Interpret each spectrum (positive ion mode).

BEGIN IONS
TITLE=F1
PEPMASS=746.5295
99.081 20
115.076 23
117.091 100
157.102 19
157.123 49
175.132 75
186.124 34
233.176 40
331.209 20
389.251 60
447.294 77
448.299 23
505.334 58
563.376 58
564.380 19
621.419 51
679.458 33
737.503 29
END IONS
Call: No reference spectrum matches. Formula candidates: C40H77NO9P+ (96% of fragment height). RT = 565 s

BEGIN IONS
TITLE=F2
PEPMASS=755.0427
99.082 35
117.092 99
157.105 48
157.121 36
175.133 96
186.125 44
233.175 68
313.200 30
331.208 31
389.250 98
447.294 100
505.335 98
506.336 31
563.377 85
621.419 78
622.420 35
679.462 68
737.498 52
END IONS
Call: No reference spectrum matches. Formula: undetermined. RT = 568 s

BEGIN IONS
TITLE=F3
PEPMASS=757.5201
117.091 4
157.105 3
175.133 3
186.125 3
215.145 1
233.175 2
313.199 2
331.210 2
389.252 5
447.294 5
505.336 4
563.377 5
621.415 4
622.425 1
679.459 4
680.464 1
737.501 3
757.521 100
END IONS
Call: Tentative composition C42H75N2NaO6P+. Another ion of the same compound would help confirm this. Confidence 0.83. RT = 566 s.
Assigned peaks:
  m/z 117.091 C6H13O2+
  m/z 175.133 C9H19O3+
  m/z 186.125 C11H17NNa+
  m/z 215.145 C15H19O+
  m/z 757.521 C42H75N2NaO6P+ precursor

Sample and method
Sample origin: Homo sapiens
Mass spectrometer: maXis
Preparation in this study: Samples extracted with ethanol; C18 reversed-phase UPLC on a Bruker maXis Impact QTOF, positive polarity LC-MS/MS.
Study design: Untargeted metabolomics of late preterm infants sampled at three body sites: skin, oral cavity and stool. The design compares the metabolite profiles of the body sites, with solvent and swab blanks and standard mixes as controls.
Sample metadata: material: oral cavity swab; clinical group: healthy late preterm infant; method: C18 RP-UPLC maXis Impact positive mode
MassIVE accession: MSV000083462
